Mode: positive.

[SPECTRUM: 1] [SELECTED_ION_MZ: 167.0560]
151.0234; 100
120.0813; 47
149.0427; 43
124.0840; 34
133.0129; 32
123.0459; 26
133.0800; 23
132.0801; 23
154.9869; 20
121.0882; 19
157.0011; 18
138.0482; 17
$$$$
No confident formula. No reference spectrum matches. RT 186 s.

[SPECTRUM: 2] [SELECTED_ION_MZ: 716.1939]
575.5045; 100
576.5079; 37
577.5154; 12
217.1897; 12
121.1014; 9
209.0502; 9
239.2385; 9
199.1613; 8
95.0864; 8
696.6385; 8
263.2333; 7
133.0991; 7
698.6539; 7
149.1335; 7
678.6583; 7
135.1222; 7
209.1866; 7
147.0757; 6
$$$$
By mass alone: 147.0757 C5H11N2O3+, 121.1014 C9H13+. No confident formula. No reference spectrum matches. RT 513 s.

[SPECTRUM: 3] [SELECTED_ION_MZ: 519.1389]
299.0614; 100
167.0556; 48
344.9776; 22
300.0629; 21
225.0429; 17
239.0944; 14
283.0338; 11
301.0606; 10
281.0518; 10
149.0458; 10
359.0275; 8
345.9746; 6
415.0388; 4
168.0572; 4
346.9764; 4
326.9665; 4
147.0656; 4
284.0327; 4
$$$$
Likely siloxane background ion. RT 574 s.

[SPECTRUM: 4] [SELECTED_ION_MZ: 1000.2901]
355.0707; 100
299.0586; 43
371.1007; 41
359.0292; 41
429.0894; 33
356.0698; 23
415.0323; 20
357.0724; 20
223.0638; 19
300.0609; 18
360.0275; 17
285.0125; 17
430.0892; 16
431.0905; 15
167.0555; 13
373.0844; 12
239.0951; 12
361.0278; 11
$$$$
Likely siloxane background ion. RT 629 s.

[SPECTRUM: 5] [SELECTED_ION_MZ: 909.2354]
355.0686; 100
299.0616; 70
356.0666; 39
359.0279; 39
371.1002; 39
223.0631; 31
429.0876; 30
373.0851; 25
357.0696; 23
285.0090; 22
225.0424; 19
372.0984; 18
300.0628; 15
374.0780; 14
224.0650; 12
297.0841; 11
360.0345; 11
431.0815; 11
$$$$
Likely siloxane background ion. RT 655 s.

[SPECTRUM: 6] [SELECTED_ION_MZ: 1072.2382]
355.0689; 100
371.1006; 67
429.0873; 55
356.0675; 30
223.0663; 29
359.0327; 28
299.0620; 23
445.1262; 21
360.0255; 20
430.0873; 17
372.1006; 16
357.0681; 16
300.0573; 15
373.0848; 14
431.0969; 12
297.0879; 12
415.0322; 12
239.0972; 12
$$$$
Likely siloxane background ion. RT 664 s.

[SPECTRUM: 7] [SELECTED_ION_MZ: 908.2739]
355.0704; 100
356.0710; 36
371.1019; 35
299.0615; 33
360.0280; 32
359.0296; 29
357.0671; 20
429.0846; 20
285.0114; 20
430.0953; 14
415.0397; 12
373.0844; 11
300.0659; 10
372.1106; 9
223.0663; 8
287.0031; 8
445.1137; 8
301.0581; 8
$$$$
Likely siloxane background ion. RT 691 s.

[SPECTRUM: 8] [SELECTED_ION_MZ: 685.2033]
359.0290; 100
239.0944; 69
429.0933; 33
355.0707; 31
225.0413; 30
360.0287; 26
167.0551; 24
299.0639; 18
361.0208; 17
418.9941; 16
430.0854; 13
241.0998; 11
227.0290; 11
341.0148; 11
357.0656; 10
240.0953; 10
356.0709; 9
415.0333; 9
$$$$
Likely siloxane background ion. RT 708 s.

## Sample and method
Acquired on: maXis
Study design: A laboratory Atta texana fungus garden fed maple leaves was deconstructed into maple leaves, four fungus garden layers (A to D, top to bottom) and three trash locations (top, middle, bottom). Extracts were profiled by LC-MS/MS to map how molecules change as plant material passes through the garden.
Run type: blank
Method: C18 reversed phase LC, maXis Q-TOF, ESI positive
Project: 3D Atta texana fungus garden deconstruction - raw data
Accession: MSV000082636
